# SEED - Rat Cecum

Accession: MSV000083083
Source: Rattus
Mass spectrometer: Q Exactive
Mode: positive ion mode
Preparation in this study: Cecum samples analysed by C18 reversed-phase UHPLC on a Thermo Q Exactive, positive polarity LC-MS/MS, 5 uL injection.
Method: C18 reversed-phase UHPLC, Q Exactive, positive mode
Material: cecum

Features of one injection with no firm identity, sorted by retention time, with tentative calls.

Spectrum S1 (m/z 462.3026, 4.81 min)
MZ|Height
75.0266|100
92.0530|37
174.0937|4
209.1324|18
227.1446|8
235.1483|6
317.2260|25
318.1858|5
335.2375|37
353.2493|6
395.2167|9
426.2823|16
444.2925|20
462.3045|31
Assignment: Tentatively CSCCNC(=O)CCC(C)C1CCC2C3C(=O)CC4CC(O)CCC4(C)C3CC(O)C12C (C27H45NO4S, [M+H-H2O]+).
Candidates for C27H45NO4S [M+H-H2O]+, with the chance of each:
- CSCCNC(=O)CCC(C)C1CCC2C3C(=O)CC4CC(O)CCC4(C)C3CC(O)C12C, p=58%
- something else, p=42%
Peak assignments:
- m/z 75.0266 C3H7S+
- m/z 92.0530 C3H10NS+
- m/z 209.1324 C16H17+
- m/z 235.1483 C18H19+
- m/z 317.2260 C24H29+
- m/z 335.2375 C24H31O+
- m/z 426.2823 C27H40NOS+ (loss of 2 H2O)
- m/z 444.2925 C27H42NO2S+ (loss of H2O)
- m/z 462.3045 precursor

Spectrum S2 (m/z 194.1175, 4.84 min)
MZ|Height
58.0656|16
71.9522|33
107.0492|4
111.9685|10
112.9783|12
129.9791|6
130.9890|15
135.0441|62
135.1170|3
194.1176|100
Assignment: C11H16NO2+; most likely C11H16NO2 as [M]+. No structure assigned.
Candidates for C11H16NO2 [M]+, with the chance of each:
- (4-carboxyphenyl)methyl-trimethylazanium, C[N+](C)(C)Cc1ccc(C(=O)O)cc1, p=48%
- (3-carboxyphenyl)methyl-trimethylazanium, C[N+](C)(C)Cc1cccc(C(=O)O)c1, p=3%
- something else, p=49%
Peak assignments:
- m/z 58.0656 C3H8N+
- m/z 107.0492 C7H7O+ (loss of C4H9NO)
- m/z 135.0441 C8H7O2+ (loss of C3H9N)
- m/z 135.1170 C10H15+ (loss of CHNO2)
- m/z 194.1176 precursor

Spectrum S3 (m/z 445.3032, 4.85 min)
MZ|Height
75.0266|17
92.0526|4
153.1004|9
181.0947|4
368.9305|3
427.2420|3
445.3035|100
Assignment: Best ion formula, uncertain: C24H42N2NaO4+. A better scan would help confirm this.

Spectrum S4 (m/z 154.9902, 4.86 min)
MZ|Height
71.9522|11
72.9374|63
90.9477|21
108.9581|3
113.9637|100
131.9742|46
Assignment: Likely inorganic or metal-containing ion.

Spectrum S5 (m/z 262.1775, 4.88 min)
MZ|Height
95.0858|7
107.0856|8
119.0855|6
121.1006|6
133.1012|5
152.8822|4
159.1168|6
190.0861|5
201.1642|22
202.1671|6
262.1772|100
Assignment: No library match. No formula scored well. Low-mass fragments fit 107.0856 C8H11+, 95.0858 C7H11+.

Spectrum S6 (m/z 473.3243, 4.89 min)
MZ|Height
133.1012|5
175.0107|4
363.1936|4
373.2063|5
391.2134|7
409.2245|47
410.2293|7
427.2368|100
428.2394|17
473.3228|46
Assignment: Best ion formula, uncertain: C29H45O5+. A better scan would help confirm this. Some main peaks are unassigned, so the spectrum may be mixed.

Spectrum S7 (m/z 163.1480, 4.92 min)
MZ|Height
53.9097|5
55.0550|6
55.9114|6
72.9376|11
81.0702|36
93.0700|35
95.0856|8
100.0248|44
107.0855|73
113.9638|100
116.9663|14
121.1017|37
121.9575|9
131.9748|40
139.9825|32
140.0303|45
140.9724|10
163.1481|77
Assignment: Ion formula C12H19+; adduct and structure open.

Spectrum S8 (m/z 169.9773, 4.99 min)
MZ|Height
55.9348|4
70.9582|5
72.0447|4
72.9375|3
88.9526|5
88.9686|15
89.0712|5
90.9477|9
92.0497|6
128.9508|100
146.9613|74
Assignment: Likely inorganic or metal-containing ion.

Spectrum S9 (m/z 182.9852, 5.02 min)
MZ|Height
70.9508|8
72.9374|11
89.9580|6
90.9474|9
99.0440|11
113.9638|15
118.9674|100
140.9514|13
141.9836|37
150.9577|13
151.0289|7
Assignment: Likely inorganic or metal-containing ion.

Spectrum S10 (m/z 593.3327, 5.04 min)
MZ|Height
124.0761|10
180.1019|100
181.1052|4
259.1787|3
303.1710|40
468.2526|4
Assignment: Tentatively Urobilinogen, CCC1=C(C)C(Cc2[nH]c(Cc3[nH]c(CC4NC(=O)C(C)=C4CC)c(C)c3CCC(=O)O)c(CCC(=O)O)c2C)NC1=O (C33H44N4O6, [M+H]+). Class: Tetrapyrroles and derivatives.
Candidates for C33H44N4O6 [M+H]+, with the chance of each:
- Urobilinogen, CCC1=C(C)C(Cc2[nH]c(Cc3[nH]c(CC4NC(=O)C(C)=C4CC)c(C)c3CCC(=O)O)c(CCC(=O)O)c2C)NC1=O, p=63%
- CCC1=C(C)C(Cc2[nH]c(Cc3[nH]c(CC4NC(=O)C(CC)=C4C)c(C)c3CCC(=O)O)c(CCC(=O)O)c2C)NC1=O, p=6%
- something else, p=31%
Peak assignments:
- m/z 124.0761 C7H10NO+
- m/z 180.1019 C10H14NO2+
- m/z 303.1710 C17H23N2O3+

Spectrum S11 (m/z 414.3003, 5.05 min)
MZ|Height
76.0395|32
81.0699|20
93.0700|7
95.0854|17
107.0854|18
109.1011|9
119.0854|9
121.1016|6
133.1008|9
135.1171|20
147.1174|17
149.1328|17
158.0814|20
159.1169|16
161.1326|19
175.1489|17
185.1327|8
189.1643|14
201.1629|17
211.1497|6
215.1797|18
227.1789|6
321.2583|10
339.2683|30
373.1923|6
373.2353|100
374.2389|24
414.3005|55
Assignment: Ion formula C26H40NO3+; adduct and structure open. Class: Steroids and steroid derivatives.
Peak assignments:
- m/z 76.0395 C2H6NO2+
- m/z 81.0699 C6H9+
- m/z 93.0700 C7H9+
- m/z 95.0854 C7H11+
- m/z 107.0854 C8H11+
- m/z 109.1011 C8H13+
- m/z 119.0854 C9H11+
- m/z 121.1016 C9H13+
- m/z 133.1008 C10H13+
- m/z 135.1171 C10H15+
- m/z 147.1174 C11H15+
- m/z 149.1328 C11H17+
- m/z 158.0814 C7H12NO3+
- m/z 159.1169 C12H15+
- m/z 161.1326 C12H17+
- m/z 175.1489 C13H19+
- m/z 185.1327 C14H17+
- m/z 189.1643 C14H21+
- m/z 201.1629 C15H21+
- m/z 215.1797 C16H23+
- m/z 227.1789 C17H23+
- m/z 321.2583 C24H33+ (loss of C2H7NO3)
- m/z 339.2683 C24H35O+ (loss of C2H5NO2)
- m/z 414.3005 precursor

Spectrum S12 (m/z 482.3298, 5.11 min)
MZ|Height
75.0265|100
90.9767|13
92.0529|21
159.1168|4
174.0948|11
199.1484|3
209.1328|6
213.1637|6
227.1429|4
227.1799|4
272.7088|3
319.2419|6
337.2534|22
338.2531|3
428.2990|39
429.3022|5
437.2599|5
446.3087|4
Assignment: Tentatively CSCCNC(=O)CCC(C)C1CCC2C3C(O)CC4CC(O)CCC4(C)C3CC(O)C12C (C27H47NO4S, [M+H]+). Class: Steroids and steroid derivatives.
Candidates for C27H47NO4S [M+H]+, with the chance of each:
- CSCCNC(=O)CCC(C)C1CCC2C3C(O)CC4CC(O)CCC4(C)C3CC(O)C12C, p=52%
- CSCCNC(=O)CCC(C)C1CCC2C3C(O)C(O)C4CC(O)CCC4(C)C3CCC12C, p=23%
- something else, p=25%
Peak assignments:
- m/z 75.0265 C3H7S+
- m/z 92.0529 C3H10NS+
- m/z 174.0948 C8H16NOS+
- m/z 209.1328 C16H17+
- m/z 213.1637 C16H21+
- m/z 227.1429 C16H19O+
- m/z 227.1799 C17H23+
- m/z 319.2419 C24H31+
- m/z 337.2534 C24H33O+
- m/z 428.2990 C27H42NOS+ (loss of 3 H2O)
- m/z 446.3087 C27H44NO2S+ (loss of 2 H2O)

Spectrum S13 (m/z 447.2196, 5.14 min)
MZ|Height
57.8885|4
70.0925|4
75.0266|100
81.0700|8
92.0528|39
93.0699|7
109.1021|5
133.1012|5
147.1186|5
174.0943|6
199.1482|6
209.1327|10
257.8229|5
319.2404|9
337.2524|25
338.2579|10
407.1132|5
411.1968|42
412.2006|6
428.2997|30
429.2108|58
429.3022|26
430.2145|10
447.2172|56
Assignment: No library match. No formula scored well. Low-mass fragments fit 93.0699 C7H9+, 81.0700 C6H9+.

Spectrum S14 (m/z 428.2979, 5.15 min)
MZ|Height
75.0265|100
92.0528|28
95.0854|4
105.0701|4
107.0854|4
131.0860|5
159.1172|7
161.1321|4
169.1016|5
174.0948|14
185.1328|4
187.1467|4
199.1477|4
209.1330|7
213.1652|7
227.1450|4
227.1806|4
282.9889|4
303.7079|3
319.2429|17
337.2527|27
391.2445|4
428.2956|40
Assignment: Best ion formula, uncertain: C27H42NOS+.
Candidates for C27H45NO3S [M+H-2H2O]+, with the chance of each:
- CSCCNC(=O)CCC(C)C1CCC2C3C=CC4CC(O)CCC4(C)C3CC(O)C12C (in silico), p=19%
- something else, p=81%
Peak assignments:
- m/z 75.0265 C3H7S+
- m/z 92.0528 C3H10NS+
- m/z 95.0854 C7H11+
- m/z 107.0854 C8H11+
- m/z 131.0860 C10H11+
- m/z 159.1172 C12H15+
- m/z 161.1321 C12H17+
- m/z 169.1016 C13H13+
- m/z 174.0948 C8H16NOS+
- m/z 199.1477 C15H19+
- m/z 209.1330 C16H17+
- m/z 319.2429 C24H31+
- m/z 337.2527 C24H33O+ (loss of C3H9NS)
- m/z 428.2956 precursor

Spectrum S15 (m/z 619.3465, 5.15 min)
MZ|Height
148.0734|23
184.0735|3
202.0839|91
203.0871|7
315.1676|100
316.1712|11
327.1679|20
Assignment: Likely Stercobilinogen, CCC1C(=O)NC(Cc2[nH]c(Cc3[nH]c(CC4NC(=O)C(C)C4CC)c(C)c3CCC(=O)O)c(CCC(=O)O)c2C)C1C (C33H48N4O6, [M+Na]+).
Candidates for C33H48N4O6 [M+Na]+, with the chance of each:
- Stercobilinogen, CCC1C(=O)NC(Cc2[nH]c(Cc3[nH]c(CC4NC(=O)C(C)C4CC)c(C)c3CCC(=O)O)c(CCC(=O)O)c2C)C1C, p=77%
- something else, p=23%
Peak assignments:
- m/z 148.0734 C7H11NNaO+
- m/z 202.0839 C10H13NNaO2+
- m/z 315.1676 C16H24N2NaO3+
- m/z 327.1679 C17H24N2NaO3+

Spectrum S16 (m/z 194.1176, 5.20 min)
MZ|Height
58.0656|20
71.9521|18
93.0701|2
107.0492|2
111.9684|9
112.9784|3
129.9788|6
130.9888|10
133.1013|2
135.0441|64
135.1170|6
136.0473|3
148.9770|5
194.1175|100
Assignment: C11H16NO2+; most likely C11H16NO2 as [M]+. No structure assigned.
Candidates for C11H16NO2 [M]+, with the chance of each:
- (4-carboxyphenyl)methyl-trimethylazanium, C[N+](C)(C)Cc1ccc(C(=O)O)cc1, p=48%
- (3-carboxyphenyl)methyl-trimethylazanium, C[N+](C)(C)Cc1cccc(C(=O)O)c1, p=3%
- something else, p=49%
Peak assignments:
- m/z 58.0656 C3H8N+
- m/z 135.0441 C8H7O2+ (loss of C3H9N)
- m/z 135.1170 C10H15+ (loss of CHNO2)
- m/z 194.1175 precursor

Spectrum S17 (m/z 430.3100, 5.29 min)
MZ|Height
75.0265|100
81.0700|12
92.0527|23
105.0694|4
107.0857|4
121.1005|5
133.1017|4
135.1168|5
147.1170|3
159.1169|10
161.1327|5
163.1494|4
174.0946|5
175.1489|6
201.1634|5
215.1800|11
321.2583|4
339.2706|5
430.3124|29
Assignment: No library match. No formula scored well. Low-mass fragments fit 161.1327 C12H17+, 159.1169 C12H15+, 135.1168 C10H15+, 81.0700 C6H9+.

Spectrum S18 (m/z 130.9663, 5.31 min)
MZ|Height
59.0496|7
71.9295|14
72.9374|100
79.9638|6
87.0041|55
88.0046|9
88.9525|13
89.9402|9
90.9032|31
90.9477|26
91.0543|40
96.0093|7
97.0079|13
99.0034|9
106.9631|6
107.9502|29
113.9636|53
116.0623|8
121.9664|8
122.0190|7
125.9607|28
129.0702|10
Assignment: Likely inorganic or metal-containing ion.

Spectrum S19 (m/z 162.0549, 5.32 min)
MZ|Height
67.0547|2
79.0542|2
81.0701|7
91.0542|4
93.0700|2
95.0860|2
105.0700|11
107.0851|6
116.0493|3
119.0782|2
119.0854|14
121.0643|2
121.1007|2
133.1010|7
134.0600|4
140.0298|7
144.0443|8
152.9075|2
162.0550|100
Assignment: C9H8NO2+; most likely C9H7NO2 as [M+H]+. No structure assigned.
